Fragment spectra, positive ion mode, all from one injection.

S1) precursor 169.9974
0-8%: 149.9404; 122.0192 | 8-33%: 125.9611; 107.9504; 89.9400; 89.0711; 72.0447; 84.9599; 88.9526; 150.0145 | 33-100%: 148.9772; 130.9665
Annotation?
Likely inorganic or metal-containing ion. Confidence 0.80. Eluted at 0.2 min.

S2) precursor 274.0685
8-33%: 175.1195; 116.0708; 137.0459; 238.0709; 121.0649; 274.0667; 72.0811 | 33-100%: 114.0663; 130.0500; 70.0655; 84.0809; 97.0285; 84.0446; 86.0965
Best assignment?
C9H17KNO6+; most likely C9H17NO6 as [M+K]+. No structure assigned. Another ion of the same compound would help confirm this. Confidence 0.72. Eluted at 0.3 min.
Assigned peaks: 70.0655 = C4H8N+; 72.0811 = C4H10N+; 84.0446 = C4H6NO+ (C5H11KO5 lost); 84.0809 = C5H10N+ (C4H7KO6 lost); 86.0965 = C5H12N+ (C4H5KO6 lost); 97.0285 = C5H5O2+ (C4H12KNO4 lost); 121.0649 = C8H9O+ (CH8KNO5 lost); 130.0500 = C5H8NO3+ (C4H9KO3 lost); 274.0667 = precursor

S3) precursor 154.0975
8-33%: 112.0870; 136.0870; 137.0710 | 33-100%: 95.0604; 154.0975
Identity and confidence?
[M+H]+ of C7H11N3O, probably N-Acetylhistamine, CC(=O)NCCc1c[nH]cn1. Confidence 0.87. Eluted at 0.3 min.
Assigned peaks: 95.0604 = C5H7N2+ (C2H5NO lost); 112.0870 = C5H10N3+ (C2H2O lost); 136.0870 = C7H10N3+ (H2O lost); 137.0710 = C7H9N2O+ (NH3 lost); 154.0975 = precursor
Structure candidates for C7H11N3O [M+H]+, most likely first: 0.87 N-Acetylhistamine, CC(=O)NCCc1c[nH]cn1; 0.13 none of these

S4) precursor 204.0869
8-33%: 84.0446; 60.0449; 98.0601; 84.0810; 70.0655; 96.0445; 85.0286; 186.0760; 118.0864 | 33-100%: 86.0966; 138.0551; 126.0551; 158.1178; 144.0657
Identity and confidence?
The ion is C8H14NO5+. A better scan would help confirm this. Confidence 0.98. Eluted at 0.3 min.
Assigned peaks: 60.0449 = C2H6NO+ (C6H8O4 lost); 70.0655 = C4H8N+ (C4H6O5 lost); 84.0446 = C4H6NO+ (C4H8O4 lost); 84.0810 = C5H10N+ (C3H4O5 lost); 85.0286 = C4H5O2+ (C4H9NO3 lost); 86.0966 = C5H12N+ (C3H2O5 lost); 96.0445 = C5H6NO+ (C3H8O4 lost); 98.0601 = C5H8NO+ (C3H6O4 lost); 118.0864 = C5H12NO2+ (C3H2O3 lost); 126.0551 = C6H8NO2+ (C2H6O3 lost); 138.0551 = C7H8NO2+ (CH6O3 lost); 144.0657 = C6H10NO3+ (C2H4O2 lost); 186.0760 = C8H12NO4+ (H2O lost)

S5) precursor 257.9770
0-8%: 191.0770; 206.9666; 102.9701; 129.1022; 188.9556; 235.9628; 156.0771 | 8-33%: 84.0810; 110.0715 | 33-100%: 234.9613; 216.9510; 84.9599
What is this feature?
Likely inorganic or metal-containing ion. Confidence 0.80. Eluted at 0.2 min.

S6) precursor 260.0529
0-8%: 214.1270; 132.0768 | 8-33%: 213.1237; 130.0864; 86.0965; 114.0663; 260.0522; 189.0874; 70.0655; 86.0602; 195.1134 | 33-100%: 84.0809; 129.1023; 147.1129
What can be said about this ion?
C8H15KNO6+; most likely C8H15NO6 as [M+K]+. No structure assigned. Another ion of the same compound would help confirm this. Confidence 0.76. Eluted at 0.3 min.
Assigned peaks: 70.0655 = C4H8N+ (C4H7KO6 lost); 84.0809 = C5H10N+ (C3H5KO6 lost); 86.0602 = C4H8NO+ (C4H7KO5 lost); 86.0965 = C5H12N+ (C3H3KO6 lost); 130.0864 = C6H12NO2+ (C2H3KO4 lost); 260.0522 = precursor

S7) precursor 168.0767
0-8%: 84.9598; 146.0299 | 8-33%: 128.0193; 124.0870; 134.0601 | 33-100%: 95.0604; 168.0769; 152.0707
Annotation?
[M+H]+ of C7H9N3O2, probably Spinacine, O=C(O)C1Cc2[nH]cnc2CN1. Class: Carboxylic acids and derivatives. Confidence 0.86. Eluted at 0.2 min.
Assigned peaks: 95.0604 = C5H7N2+ (C2H3NO2 lost); 124.0870 = C6H10N3+ (CO2 lost); 168.0769 = precursor
Structure candidates for C7H9N3O2 [M+H]+, most likely first: 0.86 Spinacine, O=C(O)C1Cc2[nH]cnc2CN1; 0.14 none of these

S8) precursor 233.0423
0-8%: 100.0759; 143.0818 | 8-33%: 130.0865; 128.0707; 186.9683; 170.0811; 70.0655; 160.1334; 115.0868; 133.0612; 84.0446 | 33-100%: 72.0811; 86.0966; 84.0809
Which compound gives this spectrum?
Low-mass fragments fit 128.0707 C6H10NO2+, 100.0759 C5H10NO+, 84.0809 C5H10N+, 84.0446 C4H6NO+, 72.0811 C4H10N+, 70.0655 C4H8N+. Eluted at 0.3 min.

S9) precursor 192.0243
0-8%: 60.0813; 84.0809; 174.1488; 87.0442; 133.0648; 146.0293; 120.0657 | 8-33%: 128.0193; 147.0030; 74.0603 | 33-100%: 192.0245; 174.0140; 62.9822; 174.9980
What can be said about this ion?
Neutral losses: NH3 to 174.9980, H2O to 174.0140, CH3NO to 147.0030, C5H7NO3 to 62.9822. Eluted at 0.3 min.

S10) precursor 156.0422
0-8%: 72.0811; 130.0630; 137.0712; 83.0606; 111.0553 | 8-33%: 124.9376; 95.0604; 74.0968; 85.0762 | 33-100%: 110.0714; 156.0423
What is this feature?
Likely inorganic or metal-containing ion. A better scan would help confirm this. Confidence 0.78. Eluted at 0.2 min.

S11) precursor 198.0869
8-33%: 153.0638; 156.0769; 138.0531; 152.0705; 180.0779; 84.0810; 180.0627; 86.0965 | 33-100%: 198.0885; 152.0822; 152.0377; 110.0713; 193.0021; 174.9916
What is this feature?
[M+H]+ of C8H11N3O3; best candidate, uncertain: N-Acetylhistidine, CC(=O)NC(Cc1cnc[nH]1)C(=O)O. Eluted at 0.3 min.

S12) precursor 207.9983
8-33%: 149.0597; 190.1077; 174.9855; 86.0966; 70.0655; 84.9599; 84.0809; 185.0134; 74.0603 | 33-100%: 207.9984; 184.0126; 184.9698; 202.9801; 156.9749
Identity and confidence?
Ion formula probably C5H8KNNaO4+. Another ion of the same compound would help confirm this. Much of the strong signal is not assigned to this ion. Eluted at 0.3 min.

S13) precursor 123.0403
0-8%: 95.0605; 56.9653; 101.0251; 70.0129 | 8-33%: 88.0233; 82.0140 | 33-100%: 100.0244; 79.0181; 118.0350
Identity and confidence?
Probably not a sample metabolite as such: magnesium adduct ion, MgC4H7N2O+. A better scan would help confirm this. Confidence 0.85. Eluted at 0.2 min.

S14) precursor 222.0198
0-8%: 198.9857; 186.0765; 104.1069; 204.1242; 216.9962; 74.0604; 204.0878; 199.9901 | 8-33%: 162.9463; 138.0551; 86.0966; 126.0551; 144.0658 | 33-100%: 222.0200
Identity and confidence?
Ion formula probably C5H13KNO4S+. This spectrum alone may not be enough to confirm it. Eluted at 0.3 min.

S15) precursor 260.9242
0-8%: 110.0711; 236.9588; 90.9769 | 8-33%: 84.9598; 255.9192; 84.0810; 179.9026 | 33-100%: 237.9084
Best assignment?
Likely inorganic or metal-containing ion. Confidence 0.80. Eluted at 0.2 min.

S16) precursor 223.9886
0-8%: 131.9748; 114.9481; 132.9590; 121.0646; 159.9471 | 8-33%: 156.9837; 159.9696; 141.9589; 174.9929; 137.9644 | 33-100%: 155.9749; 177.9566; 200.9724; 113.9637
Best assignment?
Likely inorganic or metal-containing ion. Confidence 0.80. Eluted at 0.2 min.

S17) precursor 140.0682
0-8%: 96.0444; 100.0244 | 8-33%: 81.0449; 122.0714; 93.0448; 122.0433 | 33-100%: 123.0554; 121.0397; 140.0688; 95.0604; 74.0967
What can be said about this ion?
Low-mass fragments fit 96.0444 C5H6NO+, 95.0604 C5H7N2+, 93.0448 C5H5N2+, 81.0449 C4H5N2+. Eluted at 0.2 min.

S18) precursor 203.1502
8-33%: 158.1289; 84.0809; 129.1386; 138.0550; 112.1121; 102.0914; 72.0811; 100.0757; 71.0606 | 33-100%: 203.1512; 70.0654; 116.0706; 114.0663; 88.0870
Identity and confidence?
C8H19N4O2+; most likely C8H18N4O2 as [M+H]+. No structure assigned. Confidence 0.74. Eluted at 0.3 min.
Assigned peaks: 70.0654 = C4H8N+ (C4H11N3O2 lost); 71.0606 = C3H7N2+ (C5H12N2O2 lost); 72.0811 = C4H10N+ (C4H9N3O2 lost); 84.0809 = C5H10N+ (C3H9N3O2 lost); 88.0870 = C3H10N3+ (C5H9NO2 lost); 100.0757 = C5H10NO+ (C3H9N3O lost); 102.0914 = C5H12NO+ (C3H7N3O lost); 112.1121 = C7H14N+ (CH5N3O2 lost); 114.0663 = C4H8N3O+ (C4H11NO lost); 116.0706 = C5H10NO2+ (C3H9N3 lost); 129.1386 = C7H17N2+ (CH2N2O2 lost); 158.1289 = C7H16N3O+ (CH3NO lost); 203.1512 = precursor
Structure candidates for C8H18N4O2 [M+H]+, most likely first: 0.11 Symmetric dimethylarginine, CN=C(NC)NCCCC(N)C(=O)O; 0.89 none of these

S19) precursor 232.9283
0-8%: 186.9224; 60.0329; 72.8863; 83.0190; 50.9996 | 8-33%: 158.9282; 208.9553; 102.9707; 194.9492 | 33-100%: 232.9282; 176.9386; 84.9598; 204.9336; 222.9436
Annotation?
Likely inorganic or metal-containing ion. Confidence 0.80. Eluted at 0.2 min.

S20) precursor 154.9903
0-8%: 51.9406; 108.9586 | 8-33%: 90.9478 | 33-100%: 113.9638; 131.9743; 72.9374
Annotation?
Likely inorganic or metal-containing ion. Confidence 0.80. Eluted at 0.2 min.

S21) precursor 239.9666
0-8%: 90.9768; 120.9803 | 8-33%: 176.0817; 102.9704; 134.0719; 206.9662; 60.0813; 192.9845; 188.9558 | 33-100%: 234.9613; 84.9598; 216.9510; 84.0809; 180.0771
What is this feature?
Likely inorganic or metal-containing ion. Confidence 0.80. Eluted at 0.2 min.

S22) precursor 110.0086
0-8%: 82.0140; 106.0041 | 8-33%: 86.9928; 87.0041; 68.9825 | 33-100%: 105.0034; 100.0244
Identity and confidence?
Probably not a sample metabolite as such: magnesium adduct ion, MgC3H4NO2+. Confidence 0.88. Eluted at 0.2 min.

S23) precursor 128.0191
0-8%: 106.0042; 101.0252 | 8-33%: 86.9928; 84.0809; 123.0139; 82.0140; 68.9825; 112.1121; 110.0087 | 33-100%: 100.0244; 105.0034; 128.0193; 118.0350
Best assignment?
Probably not a sample metabolite as such: magnesium adduct ion, MgC3H6NO3+. Confidence 0.73. Eluted at 0.2 min.

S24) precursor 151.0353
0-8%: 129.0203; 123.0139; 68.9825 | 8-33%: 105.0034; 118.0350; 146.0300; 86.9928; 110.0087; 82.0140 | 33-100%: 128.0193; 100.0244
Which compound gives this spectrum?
Probably not a sample metabolite as such: magnesium adduct ion, MgC5H7N2O2+. Confidence 0.79. Eluted at 0.2 min.

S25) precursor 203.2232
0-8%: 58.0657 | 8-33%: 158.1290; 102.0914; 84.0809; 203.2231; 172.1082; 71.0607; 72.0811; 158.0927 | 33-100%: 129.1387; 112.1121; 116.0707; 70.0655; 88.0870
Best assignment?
[M+H]+ of C10H26N4, probably Spermine, NCCCNCCCCNCCCN. Class: Organonitrogen compounds. Confidence 0.84. Eluted at 0.2 min.
Assigned peaks: 58.0657 = C3H8N+ (C7H19N3 lost); 70.0655 = C4H8N+ (C6H19N3 lost); 71.0607 = C3H7N2+ (C7H20N2 lost); 72.0811 = C4H10N+ (C6H17N3 lost); 84.0809 = C5H10N+ (C5H17N3 lost); 88.0870 = C3H10N3+ (C7H17N lost); 129.1387 = C7H17N2+ (C3H10N2 lost); 203.2231 = precursor
Structure candidates for C10H26N4 [M+H]+, most likely first: 0.84 Spermine, NCCCNCCCCNCCCN; 0.16 none of these

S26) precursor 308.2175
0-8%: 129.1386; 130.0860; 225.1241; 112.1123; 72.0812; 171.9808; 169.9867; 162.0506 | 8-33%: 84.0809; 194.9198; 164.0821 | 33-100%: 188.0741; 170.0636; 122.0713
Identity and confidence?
The ion is C13H30N3O5+. A better scan would help confirm this. Much of the strong signal is not assigned to this ion. Eluted at 0.2 min.

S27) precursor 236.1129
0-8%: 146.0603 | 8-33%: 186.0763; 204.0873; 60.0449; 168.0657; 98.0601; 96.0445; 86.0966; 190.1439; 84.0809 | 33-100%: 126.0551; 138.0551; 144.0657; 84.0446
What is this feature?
[M+H]+ of C9H17NO6; probably Methyl 2-acetamido-2-deoxy-glucopyranoside, COC1OC(CO)C(O)C(O)C1NC(C)=O or a near isomer. Class: Organooxygen compounds. Confidence 0.83. Eluted at 0.3 min.
Assigned peaks: 60.0449 = C2H6NO+ (C7H12O5 lost); 84.0446 = C4H6NO+ (C5H12O5 lost); 84.0809 = C5H10N+ (C4H8O6 lost); 86.0966 = C5H12N+ (C4H6O6 lost); 96.0445 = C5H6NO+ (C4H12O5 lost); 98.0601 = C5H8NO+ (C4H10O5 lost); 126.0551 = C6H8NO2+ (C3H10O4 lost); 138.0551 = C7H8NO2+ (C2H10O4 lost); 144.0657 = C6H10NO3+ (C3H8O3 lost); 146.0603 = C9H8NO+ (H10O5 lost); 168.0657 = C8H10NO3+ (CH8O3 lost); 186.0763 = C8H12NO4+ (CH6O2 lost); 204.0873 = C8H14NO5+ (CH4O lost)
Structure candidates for C9H17NO6 [M+H]+, most likely first: 0.29 Methyl 2-acetamido-2-deoxy-glucopyranoside, COC1OC(CO)C(O)C(O)C1NC(C)=O; 0.04 COC1OC(CO)C(O)C(NC(C)=O)C1O; 0.03 COC1OC(C(O)CO)C(O)C1NC(C)=O; 0.64 none of these

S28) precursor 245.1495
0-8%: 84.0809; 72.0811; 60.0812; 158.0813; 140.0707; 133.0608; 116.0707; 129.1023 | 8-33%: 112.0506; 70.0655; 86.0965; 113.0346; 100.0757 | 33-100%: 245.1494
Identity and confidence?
The ion is C11H21N2O4+. Class: Carboxylic acids and derivatives. Confidence 0.99. Eluted at 0.3 min.
Assigned peaks: 60.0812 = C3H10N+ (C8H11NO4 lost); 70.0655 = C4H8N+ (C7H13NO4 lost); 72.0811 = C4H10N+ (C7H11NO4 lost); 84.0809 = C5H10N+ (C6H11NO4 lost); 86.0965 = C5H12N+ (C6H9NO4 lost); 100.0757 = C5H10NO+ (C6H11NO3 lost); 113.0346 = C4H5N2O2+ (C7H16O2 lost); 116.0707 = C5H10NO2+ (C6H11NO2 lost); 129.1023 = C6H13N2O+ (C5H8O3 lost); 133.0608 = C4H9N2O3+ (C7H12O lost); 140.0707 = C7H10NO2+ (C4H11NO2 lost); 158.0813 = C7H12NO3+ (C4H9NO lost); 245.1494 = precursor

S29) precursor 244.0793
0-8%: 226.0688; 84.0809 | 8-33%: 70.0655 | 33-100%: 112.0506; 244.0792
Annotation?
C8H15NNaO6+; most likely C8H15NO6 as [M+Na]+. No structure assigned. Eluted at 0.3 min.
